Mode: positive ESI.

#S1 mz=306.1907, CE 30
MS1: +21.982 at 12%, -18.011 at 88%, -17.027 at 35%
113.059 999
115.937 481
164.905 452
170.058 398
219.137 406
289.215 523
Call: Tentative composition C14H28NO6+. This scan alone may not settle the call. Much of the strong signal is not assigned to this ion. Retention time: 1.3 min.

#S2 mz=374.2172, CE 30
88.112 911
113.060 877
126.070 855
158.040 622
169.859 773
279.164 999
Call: Tentative composition C18H32NO7+. This scan alone may not settle the call. Much of the strong signal is not assigned to this ion. The spectrum may be mixed. Retention time: 1.3 min.

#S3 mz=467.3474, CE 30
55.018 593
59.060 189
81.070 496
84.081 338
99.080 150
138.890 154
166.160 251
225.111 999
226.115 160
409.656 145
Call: Ranked ion formulas (unconfirmed): C26H47N2O5+ (score 0.85, explains 70%). Assuming C26H47N2O5+: assigned ions: 225.111 C12H17O4+, 166.160 C11H20N+, 99.080 C6H11O+, 84.081 C5H10N+, 81.070 C6H9+, 59.060 C2H7N2+, 55.018 C3H3O+. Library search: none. The spectrum may be mixed. Retention time: 1.3 min.

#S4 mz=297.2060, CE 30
83.049 511 C5H7O+
83.085 503 C6H11+
109.102 848 C8H13+ loss of C9H16O4
125.096 565 C8H13O+ loss of C9H16O3
127.112 980 C8H15O+ loss of C9H14O3
133.065 949 C9H9O+ loss of C8H20O3
139.112 537 C9H15O+ loss of C8H14O3
225.756 409
261.223 613
279.232 999
Call: Tentative composition C17H29O4+. This scan alone may not settle the call. Confidence 0.76. The spectrum may be mixed. Retention time: 1.3 min.
Candidates for C17H28O4 [M+H]+, with the chance of each: 10-Deoxymethynolide, CCC1OC(=O)C(C)C(O)C(C)CC(C)C(=O)C=CC1C (0.11); something else (0.89)

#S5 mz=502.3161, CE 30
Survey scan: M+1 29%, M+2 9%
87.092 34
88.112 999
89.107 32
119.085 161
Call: Small ions: 119.085 C9H11+, 88.112 C5H14N+. No confident formula. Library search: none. Retention time: 1.3 min.

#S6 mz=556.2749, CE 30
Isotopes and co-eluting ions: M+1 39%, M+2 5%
81.070 108 C6H9+
83.085 30
88.112 40
99.080 43 C6H11O+
153.091 54 C9H13O2+
155.107 51 C9H15O2+
225.112 999 C12H17O4+
225.141 35
226.116 31
395.207 74 C21H31O7+ loss of C6H11NO4
467.228 127 C27H33NO6+•
Call: C27H42NO11+; most likely C27H38O11 as [M+NH4]+. No structure assigned. Class: Carboxylic acids and derivatives. Confidence 0.85. Retention time: 1.3 min.
Candidates for C27H38O11 [M+NH4]+, with the chance of each: C=CC(=O)OCC(CC)(COCCC(=O)OCC(CC)(COC(=O)C=C)COC(=O)C=C)COC(=O)C=C (0.46); C=CC(=O)OCCC(=O)OCC(CC)(COCC(CC)(COC(=O)C=C)COC(=O)C=C)COC(=O)C=C (in silico) (0.04); something else (0.50)

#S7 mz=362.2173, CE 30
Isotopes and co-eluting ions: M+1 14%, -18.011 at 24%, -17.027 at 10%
63.902 432
97.065 999 C6H9O+
99.044 899 C5H7O2+
104.992 533
113.059 721 C6H9O2+
184.170 636 C11H22NO+ loss of C6H10O6
226.087 379
Call: Tentative composition C17H32NO7+. This scan alone may not settle the call. Confidence 0.84. Retention time: 1.3 min.

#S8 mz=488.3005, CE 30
74.096 999 C4H12N+
88.112 189 C5H14N+
102.127 505 C6H16N+
119.085 588 C9H11+
147.073 70
153.090 84 C9H13O2+
283.780 66
Call: Tentative composition C28H42NO6+. This scan alone may not settle the call. Confidence 0.79. The spectrum may be mixed. Retention time: 1.3 min.

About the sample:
Instrument: Thermo Orbitrap ID-X Tribrid
Study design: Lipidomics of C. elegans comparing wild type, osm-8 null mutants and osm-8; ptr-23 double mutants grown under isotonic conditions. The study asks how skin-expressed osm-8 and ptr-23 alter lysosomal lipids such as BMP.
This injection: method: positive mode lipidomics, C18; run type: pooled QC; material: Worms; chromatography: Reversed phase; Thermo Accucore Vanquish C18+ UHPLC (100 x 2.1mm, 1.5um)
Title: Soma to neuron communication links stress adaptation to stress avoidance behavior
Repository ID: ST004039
